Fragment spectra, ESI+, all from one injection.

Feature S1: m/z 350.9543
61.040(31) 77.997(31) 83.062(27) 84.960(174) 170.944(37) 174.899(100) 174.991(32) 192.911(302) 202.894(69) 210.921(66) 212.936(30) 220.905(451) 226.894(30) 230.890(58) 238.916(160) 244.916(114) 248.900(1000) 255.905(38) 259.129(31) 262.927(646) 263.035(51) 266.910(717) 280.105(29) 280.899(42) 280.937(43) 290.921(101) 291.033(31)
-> Reads as inorganic or metal-containing ion. Observed at 12.3 min.

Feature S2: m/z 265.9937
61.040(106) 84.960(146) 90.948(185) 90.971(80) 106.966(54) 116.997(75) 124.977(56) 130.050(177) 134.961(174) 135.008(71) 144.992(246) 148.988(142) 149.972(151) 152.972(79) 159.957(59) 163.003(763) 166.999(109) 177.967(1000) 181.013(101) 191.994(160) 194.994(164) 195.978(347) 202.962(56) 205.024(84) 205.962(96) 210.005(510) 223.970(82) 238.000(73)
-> Neutral losses: C2H2O3 to 191.994. Observed at 12.3 min.

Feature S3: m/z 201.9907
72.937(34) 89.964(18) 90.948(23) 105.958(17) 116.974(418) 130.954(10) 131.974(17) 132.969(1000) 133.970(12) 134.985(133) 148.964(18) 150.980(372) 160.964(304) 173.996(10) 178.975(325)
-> Reads as inorganic or metal-containing ion. Observed at 12.3 min.

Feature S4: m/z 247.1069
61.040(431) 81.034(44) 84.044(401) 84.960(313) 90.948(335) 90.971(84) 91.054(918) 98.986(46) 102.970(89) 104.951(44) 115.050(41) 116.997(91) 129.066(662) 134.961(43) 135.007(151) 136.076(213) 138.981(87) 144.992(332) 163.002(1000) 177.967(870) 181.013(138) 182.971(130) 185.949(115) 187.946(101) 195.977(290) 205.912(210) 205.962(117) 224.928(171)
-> Ion formula C13H15N2O3+; adduct and structure open. Some main peaks are unassigned, so the spectrum may be mixed. Observed at 12.4 min.

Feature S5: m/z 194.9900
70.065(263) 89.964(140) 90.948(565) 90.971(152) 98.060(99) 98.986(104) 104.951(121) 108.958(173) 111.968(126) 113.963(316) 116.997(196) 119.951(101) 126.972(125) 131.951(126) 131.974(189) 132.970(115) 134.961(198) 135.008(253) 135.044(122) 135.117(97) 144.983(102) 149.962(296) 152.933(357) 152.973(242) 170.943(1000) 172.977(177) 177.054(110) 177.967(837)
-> Reads as inorganic or metal-containing ion. Observed at 12.4 min.

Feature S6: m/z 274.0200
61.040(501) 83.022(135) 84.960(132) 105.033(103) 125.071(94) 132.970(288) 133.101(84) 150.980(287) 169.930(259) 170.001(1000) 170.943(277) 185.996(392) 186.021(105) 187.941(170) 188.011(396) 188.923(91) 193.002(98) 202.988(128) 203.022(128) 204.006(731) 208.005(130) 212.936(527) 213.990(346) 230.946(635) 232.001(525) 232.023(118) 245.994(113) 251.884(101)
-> No annotation. Observed at 12.4 min.

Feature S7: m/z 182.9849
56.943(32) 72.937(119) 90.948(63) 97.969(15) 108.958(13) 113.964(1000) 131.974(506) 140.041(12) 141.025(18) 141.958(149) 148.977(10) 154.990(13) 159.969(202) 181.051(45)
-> Reads as inorganic or metal-containing ion. Observed at 12.4 min.

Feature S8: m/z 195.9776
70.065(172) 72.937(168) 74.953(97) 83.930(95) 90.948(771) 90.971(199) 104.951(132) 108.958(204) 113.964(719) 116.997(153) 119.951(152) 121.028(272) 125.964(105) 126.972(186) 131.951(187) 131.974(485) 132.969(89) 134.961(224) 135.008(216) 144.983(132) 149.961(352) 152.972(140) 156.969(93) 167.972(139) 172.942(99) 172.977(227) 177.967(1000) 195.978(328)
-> Reads as inorganic or metal-containing ion. Observed at 12.4 min.

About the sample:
Source: Homo sapiens
Instrument: Q Exactive
Preparation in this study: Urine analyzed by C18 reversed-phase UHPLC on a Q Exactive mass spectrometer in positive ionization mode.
Run details: clinical group: type 1 diabetes; method: C18 RP-UHPLC positive mode, Q Exactive; material: urine
Study: SEED Grants - - Urine
